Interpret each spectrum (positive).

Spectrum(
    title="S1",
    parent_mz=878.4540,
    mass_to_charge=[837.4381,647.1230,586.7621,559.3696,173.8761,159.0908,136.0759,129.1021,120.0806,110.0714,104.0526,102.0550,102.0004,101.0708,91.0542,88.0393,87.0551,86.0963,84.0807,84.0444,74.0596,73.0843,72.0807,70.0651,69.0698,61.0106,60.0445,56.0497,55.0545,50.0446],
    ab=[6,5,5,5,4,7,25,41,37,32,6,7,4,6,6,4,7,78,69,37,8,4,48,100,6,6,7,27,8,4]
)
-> Small ions: 136.0759 C8H10NO+, 129.1021 C6H13N2O+, 120.0806 C8H10N+, 110.0714 C5H8N3+, 102.0550 C4H8NO2+, 101.0708 C4H9N2O+, 91.0542 C7H7+, 87.0551 C3H7N2O+, 86.0963 C5H12N+, 84.0807 C5H10N+, 84.0444 C4H6NO+, 74.0596 C3H8NO+, 72.0807 C4H10N+, 70.0651 C4H8N+, 69.0698 C5H9+, 60.0445 C2H6NO+, 56.0497 C3H6N+, 55.0545 C4H7+. Eluted at 321 s.

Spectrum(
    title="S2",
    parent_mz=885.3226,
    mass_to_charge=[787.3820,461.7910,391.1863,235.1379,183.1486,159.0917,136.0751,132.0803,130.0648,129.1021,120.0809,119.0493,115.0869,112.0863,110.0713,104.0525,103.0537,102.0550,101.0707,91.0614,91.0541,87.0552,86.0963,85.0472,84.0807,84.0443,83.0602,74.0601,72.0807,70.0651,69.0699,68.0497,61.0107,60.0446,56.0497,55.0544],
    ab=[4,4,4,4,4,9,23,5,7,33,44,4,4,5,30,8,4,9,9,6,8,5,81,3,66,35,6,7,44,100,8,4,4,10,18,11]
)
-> Small ions: 159.0917 C10H11N2+, 132.0803 C9H10N+, 130.0648 C9H8N+, 129.1021 C6H13N2O+, 120.0809 C8H10N+, 110.0713 C5H8N3+, 102.0550 C4H8NO2+, 101.0707 C4H9N2O+, 91.0541 C7H7+, 87.0552 C3H7N2O+, 86.0963 C5H12N+, 84.0807 C5H10N+, 84.0443 C4H6NO+, 83.0602 C4H7N2+, 74.0601 C3H8NO+, 72.0807 C4H10N+, 70.0651 C4H8N+, 69.0699 C5H9+, 60.0446 C2H6NO+, 56.0497 C3H6N+, 55.0544 C4H7+. Eluted at 322 s.

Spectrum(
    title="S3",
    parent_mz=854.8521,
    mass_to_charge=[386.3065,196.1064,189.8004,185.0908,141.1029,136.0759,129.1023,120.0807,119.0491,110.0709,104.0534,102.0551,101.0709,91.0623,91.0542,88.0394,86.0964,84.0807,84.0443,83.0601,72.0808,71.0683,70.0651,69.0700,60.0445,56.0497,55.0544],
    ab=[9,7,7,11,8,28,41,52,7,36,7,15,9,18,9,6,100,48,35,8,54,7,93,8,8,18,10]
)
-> Small ions: 136.0759 C8H10NO+, 129.1023 C6H13N2O+, 120.0807 C8H10N+, 110.0709 C5H8N3+, 102.0551 C4H8NO2+, 101.0709 C4H9N2O+, 91.0542 C7H7+, 88.0394 C3H6NO2+, 86.0964 C5H12N+, 84.0807 C5H10N+, 84.0443 C4H6NO+, 83.0601 C4H7N2+, 72.0808 C4H10N+, 70.0651 C4H8N+, 69.0700 C5H9+, 60.0445 C2H6NO+, 56.0497 C3H6N+, 55.0544 C4H7+. Eluted at 322 s.

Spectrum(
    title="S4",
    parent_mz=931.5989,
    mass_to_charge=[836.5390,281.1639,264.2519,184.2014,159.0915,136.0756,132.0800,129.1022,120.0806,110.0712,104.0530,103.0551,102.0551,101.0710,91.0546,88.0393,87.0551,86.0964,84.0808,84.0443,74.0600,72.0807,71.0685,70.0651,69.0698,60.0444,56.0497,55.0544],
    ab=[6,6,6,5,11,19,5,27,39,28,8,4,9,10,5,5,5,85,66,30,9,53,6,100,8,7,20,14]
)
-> Small ions: 159.0915 C10H11N2+, 136.0756 C8H10NO+, 129.1022 C6H13N2O+, 120.0806 C8H10N+, 110.0712 C5H8N3+, 102.0551 C4H8NO2+, 101.0710 C4H9N2O+, 88.0393 C3H6NO2+, 87.0551 C3H7N2O+, 86.0964 C5H12N+, 84.0808 C5H10N+, 84.0443 C4H6NO+, 74.0600 C3H8NO+, 72.0807 C4H10N+, 70.0651 C4H8N+, 69.0698 C5H9+, 60.0444 C2H6NO+, 56.0497 C3H6N+, 55.0544 C4H7+. Eluted at 322 s.

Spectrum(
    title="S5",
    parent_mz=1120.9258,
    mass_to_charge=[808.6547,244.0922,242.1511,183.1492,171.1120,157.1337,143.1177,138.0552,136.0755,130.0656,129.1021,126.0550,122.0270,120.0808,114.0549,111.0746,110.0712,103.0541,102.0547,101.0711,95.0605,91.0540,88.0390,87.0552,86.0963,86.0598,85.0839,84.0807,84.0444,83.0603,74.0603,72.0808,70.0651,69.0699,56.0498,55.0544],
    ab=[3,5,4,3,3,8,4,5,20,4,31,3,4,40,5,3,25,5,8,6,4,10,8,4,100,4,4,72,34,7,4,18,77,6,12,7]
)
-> Small ions: 157.1337 C8H17N2O+, 138.0552 C7H8NO2+, 136.0755 C8H10NO+, 129.1021 C6H13N2O+, 120.0808 C8H10N+, 110.0712 C5H8N3+, 102.0547 C4H8NO2+, 101.0711 C4H9N2O+, 91.0540 C7H7+, 88.0390 C3H6NO2+, 86.0963 C5H12N+, 84.0807 C5H10N+, 84.0444 C4H6NO+, 83.0603 C4H7N2+, 72.0808 C4H10N+, 70.0651 C4H8N+, 69.0699 C5H9+, 56.0498 C3H6N+, 55.0544 C4H7+. Eluted at 325 s.

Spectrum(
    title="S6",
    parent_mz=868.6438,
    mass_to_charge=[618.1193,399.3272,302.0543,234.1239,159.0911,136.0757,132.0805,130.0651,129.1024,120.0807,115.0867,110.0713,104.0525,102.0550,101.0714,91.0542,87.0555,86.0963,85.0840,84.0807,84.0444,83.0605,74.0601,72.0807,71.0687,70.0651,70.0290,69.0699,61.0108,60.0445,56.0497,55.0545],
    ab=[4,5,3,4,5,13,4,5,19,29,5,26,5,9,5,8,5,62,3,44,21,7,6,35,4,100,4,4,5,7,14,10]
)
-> Small ions: 159.0911 C10H11N2+, 136.0757 C8H10NO+, 129.1024 C6H13N2O+, 120.0807 C8H10N+, 115.0867 C5H11N2O+, 110.0713 C5H8N3+, 102.0550 C4H8NO2+, 91.0542 C7H7+, 86.0963 C5H12N+, 84.0807 C5H10N+, 84.0444 C4H6NO+, 83.0605 C4H7N2+, 74.0601 C3H8NO+, 72.0807 C4H10N+, 70.0651 C4H8N+, 60.0445 C2H6NO+, 56.0497 C3H6N+, 55.0545 C4H7+. Eluted at 324 s.

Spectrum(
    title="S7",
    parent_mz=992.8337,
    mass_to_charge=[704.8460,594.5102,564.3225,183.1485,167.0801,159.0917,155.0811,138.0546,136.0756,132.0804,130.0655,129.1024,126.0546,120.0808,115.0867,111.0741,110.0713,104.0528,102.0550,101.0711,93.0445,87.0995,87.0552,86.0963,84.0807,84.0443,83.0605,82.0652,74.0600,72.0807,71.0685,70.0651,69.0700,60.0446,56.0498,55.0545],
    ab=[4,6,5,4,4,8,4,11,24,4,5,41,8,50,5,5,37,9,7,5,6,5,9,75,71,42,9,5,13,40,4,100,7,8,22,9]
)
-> Small ions: 159.0917 C10H11N2+, 138.0546 C7H8NO2+, 136.0756 C8H10NO+, 129.1024 C6H13N2O+, 126.0546 C6H8NO2+, 120.0808 C8H10N+, 110.0713 C5H8N3+, 102.0550 C4H8NO2+, 101.0711 C4H9N2O+, 93.0445 C5H5N2+, 87.0552 C3H7N2O+, 86.0963 C5H12N+, 84.0807 C5H10N+, 84.0443 C4H6NO+, 83.0605 C4H7N2+, 74.0600 C3H8NO+, 72.0807 C4H10N+, 70.0651 C4H8N+, 69.0700 C5H9+, 60.0446 C2H6NO+, 56.0498 C3H6N+, 55.0545 C4H7+. Eluted at 322 s.

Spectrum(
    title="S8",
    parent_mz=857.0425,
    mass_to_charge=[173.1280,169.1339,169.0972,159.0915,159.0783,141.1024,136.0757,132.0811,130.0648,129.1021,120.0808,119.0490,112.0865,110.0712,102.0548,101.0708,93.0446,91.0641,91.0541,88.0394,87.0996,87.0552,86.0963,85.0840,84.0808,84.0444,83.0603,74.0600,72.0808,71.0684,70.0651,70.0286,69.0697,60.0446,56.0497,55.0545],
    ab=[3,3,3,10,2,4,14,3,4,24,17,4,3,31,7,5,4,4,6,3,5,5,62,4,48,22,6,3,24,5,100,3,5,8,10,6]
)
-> Small ions: 159.0915 C10H11N2+, 136.0757 C8H10NO+, 129.1021 C6H13N2O+, 120.0808 C8H10N+, 110.0712 C5H8N3+, 102.0548 C4H8NO2+, 101.0708 C4H9N2O+, 91.0541 C7H7+, 87.0552 C3H7N2O+, 86.0963 C5H12N+, 84.0808 C5H10N+, 84.0444 C4H6NO+, 83.0603 C4H7N2+, 72.0808 C4H10N+, 70.0651 C4H8N+, 60.0446 C2H6NO+, 56.0497 C3H6N+, 55.0545 C4H7+. Eluted at 324 s.

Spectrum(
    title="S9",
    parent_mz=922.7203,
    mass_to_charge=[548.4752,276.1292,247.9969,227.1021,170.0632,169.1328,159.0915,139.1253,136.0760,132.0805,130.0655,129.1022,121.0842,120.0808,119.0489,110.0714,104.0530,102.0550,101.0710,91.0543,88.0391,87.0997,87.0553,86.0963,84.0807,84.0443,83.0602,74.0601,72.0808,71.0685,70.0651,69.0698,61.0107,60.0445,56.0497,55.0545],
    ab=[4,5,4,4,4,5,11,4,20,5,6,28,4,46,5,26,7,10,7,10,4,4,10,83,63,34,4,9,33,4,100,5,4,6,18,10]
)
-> Small ions: 159.0915 C10H11N2+, 136.0760 C8H10NO+, 132.0805 C9H10N+, 130.0655 C9H8N+, 129.1022 C6H13N2O+, 120.0808 C8H10N+, 110.0714 C5H8N3+, 102.0550 C4H8NO2+, 101.0710 C4H9N2O+, 91.0543 C7H7+, 87.0553 C3H7N2O+, 86.0963 C5H12N+, 84.0807 C5H10N+, 84.0443 C4H6NO+, 74.0601 C3H8NO+, 72.0808 C4H10N+, 70.0651 C4H8N+, 60.0445 C2H6NO+, 56.0497 C3H6N+, 55.0545 C4H7+. Eluted at 323 s.

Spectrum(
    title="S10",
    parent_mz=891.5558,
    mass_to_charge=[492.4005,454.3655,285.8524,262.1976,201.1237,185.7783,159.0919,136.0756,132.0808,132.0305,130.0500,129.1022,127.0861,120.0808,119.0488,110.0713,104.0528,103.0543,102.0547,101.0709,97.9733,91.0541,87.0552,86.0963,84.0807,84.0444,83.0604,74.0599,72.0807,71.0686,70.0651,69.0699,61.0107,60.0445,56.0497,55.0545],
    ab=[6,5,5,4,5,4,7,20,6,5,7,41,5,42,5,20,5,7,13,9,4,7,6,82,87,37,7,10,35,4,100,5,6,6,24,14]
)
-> Small ions: 159.0919 C10H11N2+, 136.0756 C8H10NO+, 132.0808 C9H10N+, 130.0500 C5H8NO3+, 129.1022 C6H13N2O+, 120.0808 C8H10N+, 110.0713 C5H8N3+, 103.0543 C8H7+, 102.0547 C4H8NO2+, 101.0709 C4H9N2O+, 91.0541 C7H7+, 87.0552 C3H7N2O+, 86.0963 C5H12N+, 84.0807 C5H10N+, 84.0444 C4H6NO+, 83.0604 C4H7N2+, 74.0599 C3H8NO+, 72.0807 C4H10N+, 70.0651 C4H8N+, 60.0445 C2H6NO+, 56.0497 C3H6N+, 55.0545 C4H7+. Eluted at 322 s.

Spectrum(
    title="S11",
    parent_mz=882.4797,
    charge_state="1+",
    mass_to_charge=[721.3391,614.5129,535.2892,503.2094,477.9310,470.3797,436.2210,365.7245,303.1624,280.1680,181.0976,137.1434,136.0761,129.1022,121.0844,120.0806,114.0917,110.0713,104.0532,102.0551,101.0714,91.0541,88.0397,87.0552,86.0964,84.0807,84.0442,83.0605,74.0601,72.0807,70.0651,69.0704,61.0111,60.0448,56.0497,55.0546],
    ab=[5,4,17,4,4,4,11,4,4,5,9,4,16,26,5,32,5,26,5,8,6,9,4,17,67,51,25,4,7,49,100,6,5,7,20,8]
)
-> Small ions: 136.0761 C8H10NO+, 129.1022 C6H13N2O+, 120.0806 C8H10N+, 114.0917 C6H12NO+, 110.0713 C5H8N3+, 102.0551 C4H8NO2+, 101.0714 C4H9N2O+, 91.0541 C7H7+, 87.0552 C3H7N2O+, 86.0964 C5H12N+, 84.0807 C5H10N+, 84.0442 C4H6NO+, 74.0601 C3H8NO+, 72.0807 C4H10N+, 70.0651 C4H8N+, 69.0704 C5H9+, 60.0448 C2H6NO+, 56.0497 C3H6N+, 55.0546 C4H7+. Eluted at 325 s.

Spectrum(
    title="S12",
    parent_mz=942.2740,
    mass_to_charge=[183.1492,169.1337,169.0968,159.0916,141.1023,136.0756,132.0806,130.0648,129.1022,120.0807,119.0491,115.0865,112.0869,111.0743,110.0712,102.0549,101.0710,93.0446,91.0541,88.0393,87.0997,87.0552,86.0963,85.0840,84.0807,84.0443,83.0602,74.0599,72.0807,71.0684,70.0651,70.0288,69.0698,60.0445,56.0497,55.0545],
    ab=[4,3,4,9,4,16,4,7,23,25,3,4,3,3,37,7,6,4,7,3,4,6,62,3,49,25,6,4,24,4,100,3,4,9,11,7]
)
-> Small ions: 159.0916 C10H11N2+, 136.0756 C8H10NO+, 130.0648 C9H8N+, 129.1022 C6H13N2O+, 120.0807 C8H10N+, 110.0712 C5H8N3+, 102.0549 C4H8NO2+, 101.0710 C4H9N2O+, 91.0541 C7H7+, 87.0552 C3H7N2O+, 86.0963 C5H12N+, 84.0807 C5H10N+, 84.0443 C4H6NO+, 83.0602 C4H7N2+, 72.0807 C4H10N+, 70.0651 C4H8N+, 60.0445 C2H6NO+, 56.0497 C3H6N+, 55.0545 C4H7+. Eluted at 321 s.

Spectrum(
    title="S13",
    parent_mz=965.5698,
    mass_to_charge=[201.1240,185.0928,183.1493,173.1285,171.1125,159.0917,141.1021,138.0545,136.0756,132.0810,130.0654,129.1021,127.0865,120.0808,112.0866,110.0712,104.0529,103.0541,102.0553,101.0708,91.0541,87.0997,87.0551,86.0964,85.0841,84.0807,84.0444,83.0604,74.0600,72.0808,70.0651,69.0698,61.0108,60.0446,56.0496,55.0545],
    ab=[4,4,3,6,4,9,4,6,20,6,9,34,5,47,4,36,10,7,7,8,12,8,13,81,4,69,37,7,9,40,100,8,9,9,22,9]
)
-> Likely formula C45H73N9O13 ([M+NH4]+, ion C45H77N10O13+). Confidence 0.73. Eluted at 321 s.
Peak assignments: 55.0545 = C4H7+ | 56.0496 = C3H6N+ | 60.0446 = C2H6NO+ | 69.0698 = C5H9+ | 70.0651 = C4H8N+ | 72.0808 = C4H10N+ | 74.0600 = C3H8NO+ | 83.0604 = C4H7N2+ | 84.0444 = C4H6NO+ | 84.0807 = C5H10N+ | 86.0964 = C5H12N+ | 87.0551 = C3H7N2O+ | 91.0541 = C7H7+ | 101.0708 = C4H9N2O+ | 102.0553 = C4H8NO2+ | 103.0541 = C8H7+ | 110.0712 = C5H8N3+ | 120.0808 = C8H10N+ | 127.0865 = C6H11N2O+ | 129.1021 = C6H13N2O+ | 130.0654 = C9H8N+ | 132.0810 = C9H10N+ | 136.0756 = C8H10NO+ | 138.0545 = C7H8NO2+ | 159.0917 = C10H11N2+ | 173.1285 = C8H17N2O2+ | 201.1240 = C9H17N2O3+

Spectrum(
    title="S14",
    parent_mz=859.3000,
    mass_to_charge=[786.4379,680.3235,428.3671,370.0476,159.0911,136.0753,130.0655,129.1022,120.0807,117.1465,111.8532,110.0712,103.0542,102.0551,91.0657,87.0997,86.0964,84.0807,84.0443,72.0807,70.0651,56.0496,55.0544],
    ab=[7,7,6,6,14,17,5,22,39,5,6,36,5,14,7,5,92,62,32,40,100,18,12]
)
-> Small ions: 159.0911 C10H11N2+, 136.0753 C8H10NO+, 130.0655 C9H8N+, 129.1022 C6H13N2O+, 120.0807 C8H10N+, 110.0712 C5H8N3+, 103.0542 C8H7+, 102.0551 C4H8NO2+, 86.0964 C5H12N+, 84.0807 C5H10N+, 84.0443 C4H6NO+, 72.0807 C4H10N+, 70.0651 C4H8N+, 56.0496 C3H6N+, 55.0544 C4H7+. Eluted at 324 s.

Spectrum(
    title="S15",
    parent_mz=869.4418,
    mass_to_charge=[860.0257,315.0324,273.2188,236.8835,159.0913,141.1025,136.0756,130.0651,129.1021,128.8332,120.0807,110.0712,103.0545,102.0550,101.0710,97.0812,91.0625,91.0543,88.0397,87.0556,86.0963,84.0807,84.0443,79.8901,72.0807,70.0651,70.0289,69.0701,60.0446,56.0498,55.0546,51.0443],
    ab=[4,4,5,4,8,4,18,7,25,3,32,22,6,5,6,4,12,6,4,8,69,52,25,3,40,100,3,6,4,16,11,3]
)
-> Small ions: 159.0913 C10H11N2+, 136.0756 C8H10NO+, 130.0651 C9H8N+, 129.1021 C6H13N2O+, 120.0807 C8H10N+, 110.0712 C5H8N3+, 103.0545 C8H7+, 101.0710 C4H9N2O+, 91.0543 C7H7+, 87.0556 C3H7N2O+, 86.0963 C5H12N+, 84.0807 C5H10N+, 84.0443 C4H6NO+, 72.0807 C4H10N+, 70.0651 C4H8N+, 69.0701 C5H9+, 56.0498 C3H6N+, 55.0546 C4H7+. Eluted at 323 s.

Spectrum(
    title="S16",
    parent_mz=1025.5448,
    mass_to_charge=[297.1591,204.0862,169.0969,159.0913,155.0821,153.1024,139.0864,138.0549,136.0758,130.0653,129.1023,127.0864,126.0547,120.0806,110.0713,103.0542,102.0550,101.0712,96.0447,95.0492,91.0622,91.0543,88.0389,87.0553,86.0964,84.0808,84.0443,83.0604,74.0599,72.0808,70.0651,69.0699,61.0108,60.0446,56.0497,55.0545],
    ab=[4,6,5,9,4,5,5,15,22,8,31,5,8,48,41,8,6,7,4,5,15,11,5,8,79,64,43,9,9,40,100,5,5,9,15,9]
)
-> Small ions: 169.0969 C8H13N2O2+, 159.0913 C10H11N2+, 139.0864 C7H11N2O+, 138.0549 C7H8NO2+, 136.0758 C8H10NO+, 130.0653 C9H8N+, 129.1023 C6H13N2O+, 127.0864 C6H11N2O+, 126.0547 C6H8NO2+, 120.0806 C8H10N+, 110.0713 C5H8N3+, 103.0542 C8H7+, 102.0550 C4H8NO2+, 101.0712 C4H9N2O+, 91.0543 C7H7+, 87.0553 C3H7N2O+, 86.0964 C5H12N+, 84.0808 C5H10N+, 84.0443 C4H6NO+, 83.0604 C4H7N2+, 74.0599 C3H8NO+, 72.0808 C4H10N+, 70.0651 C4H8N+, 60.0446 C2H6NO+, 56.0497 C3H6N+, 55.0545 C4H7+. Eluted at 321 s.

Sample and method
Source: Mus musculus
MS platform: Q Exactive
Study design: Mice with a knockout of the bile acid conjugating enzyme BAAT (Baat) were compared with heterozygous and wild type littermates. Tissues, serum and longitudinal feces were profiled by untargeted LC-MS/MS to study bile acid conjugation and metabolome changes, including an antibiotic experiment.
Genotype: Baat knockout
Extract: 70% methanol
Material: cecum
Dataset: BAAT knockout mouse metabolome
Repository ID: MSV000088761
